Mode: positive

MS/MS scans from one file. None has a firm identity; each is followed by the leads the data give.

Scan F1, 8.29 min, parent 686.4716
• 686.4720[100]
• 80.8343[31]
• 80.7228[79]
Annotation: The ion is C35H70NNaO8P+. A better scan would help confirm this. Some main peaks are unassigned, so the spectrum may be mixed.

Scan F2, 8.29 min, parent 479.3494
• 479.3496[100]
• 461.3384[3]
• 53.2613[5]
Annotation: The ion is C30H48NaO3+. This ion alone may not settle the call.

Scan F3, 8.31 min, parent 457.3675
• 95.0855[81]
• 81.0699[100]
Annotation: The ion is C30H49O3+. Estimated probability 0.99.
Peak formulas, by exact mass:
m/z 81.0699 C6H9+
m/z 95.0855 C7H11+

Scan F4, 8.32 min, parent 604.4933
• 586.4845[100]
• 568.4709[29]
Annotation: The ion is C37H66NO5+. Estimated probability 0.97.
Peak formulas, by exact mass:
m/z 568.4709 C37H62NO3+ (2 H2O lost)
m/z 586.4845 C37H64NO4+ (H2O lost)

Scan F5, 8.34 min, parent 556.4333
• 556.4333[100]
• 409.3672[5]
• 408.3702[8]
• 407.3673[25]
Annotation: Ion C33H59NNaO4+, likely [M+Na]+ of C33H59NO4; structure open. This ion alone may not settle the call. Estimated probability 0.71.
Peak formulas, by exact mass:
m/z 407.3673 C30H47+
m/z 409.3672 C26H49O3+
m/z 556.4333 C33H59NNaO4+ precursor

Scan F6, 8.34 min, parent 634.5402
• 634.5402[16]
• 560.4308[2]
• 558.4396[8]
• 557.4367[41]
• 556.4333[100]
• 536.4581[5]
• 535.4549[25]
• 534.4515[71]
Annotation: Best ion formula, uncertain: C39H72NO5+. A better scan would help confirm this. Some main peaks are unassigned, so the spectrum may be mixed.

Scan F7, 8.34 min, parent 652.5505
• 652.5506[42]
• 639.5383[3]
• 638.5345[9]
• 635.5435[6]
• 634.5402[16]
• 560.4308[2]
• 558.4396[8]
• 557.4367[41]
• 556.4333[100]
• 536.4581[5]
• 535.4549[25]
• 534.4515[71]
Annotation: Best ion formula, uncertain: C39H74NO6+. This ion alone may not settle the call.

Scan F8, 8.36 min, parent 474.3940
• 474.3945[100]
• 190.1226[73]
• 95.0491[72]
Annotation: The ion is C30H52NO3+. Estimated probability 0.90.
Peak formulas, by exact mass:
m/z 95.0491 C6H7O+
m/z 190.1226 C12H16NO+
m/z 474.3945 C30H52NO3+ precursor

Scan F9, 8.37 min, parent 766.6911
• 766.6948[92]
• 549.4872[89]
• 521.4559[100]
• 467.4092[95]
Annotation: Best ion formula, uncertain: C47H92NO6+.
Peak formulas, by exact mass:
m/z 467.4092 C29H55O4+
m/z 521.4559 C33H61O4+
m/z 549.4872 C35H65O4+
m/z 766.6948 C47H92NO6+ precursor

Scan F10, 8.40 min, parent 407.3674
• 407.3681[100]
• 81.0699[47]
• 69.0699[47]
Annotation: Best ion formula, uncertain: C30H47+. A better scan would help confirm this. Estimated probability 0.78.
Peak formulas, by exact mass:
m/z 69.0699 C5H9+
m/z 81.0699 C6H9+
m/z 407.3681 C30H47+ precursor

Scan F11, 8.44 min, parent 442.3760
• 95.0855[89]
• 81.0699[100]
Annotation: The ion is C30H49O2+. What was isolated is the M+1 isotope of that ion. Estimated probability 0.98.

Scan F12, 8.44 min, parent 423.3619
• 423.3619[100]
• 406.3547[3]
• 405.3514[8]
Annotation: The ion is C30H47O+. Estimated probability 0.93.
Peak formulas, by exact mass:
m/z 405.3514 C30H45+ (H2O lost)
m/z 423.3619 C30H47O+ precursor

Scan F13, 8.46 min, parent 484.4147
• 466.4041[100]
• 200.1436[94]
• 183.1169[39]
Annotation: The ion is C32H54NO2+. Estimated probability 0.94.
Peak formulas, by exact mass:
m/z 183.1169 C14H15+
m/z 200.1436 C14H18N+
m/z 466.4041 C32H52NO+ (H2O lost)

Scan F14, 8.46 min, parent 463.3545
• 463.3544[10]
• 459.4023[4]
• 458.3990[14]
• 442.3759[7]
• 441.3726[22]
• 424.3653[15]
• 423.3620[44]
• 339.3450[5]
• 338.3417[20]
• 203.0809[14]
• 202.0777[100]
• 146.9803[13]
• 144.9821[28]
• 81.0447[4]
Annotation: Best ion formula, uncertain: C30H48NaO2+. A better scan would help confirm this.

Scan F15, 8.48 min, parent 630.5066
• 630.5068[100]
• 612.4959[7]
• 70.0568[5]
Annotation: Best ion formula, uncertain: C37H69NNaO5+. Estimated probability 0.69.
Peak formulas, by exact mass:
m/z 612.4959 C37H67NNaO4+ (H2O lost)
m/z 630.5068 C37H69NNaO5+ precursor
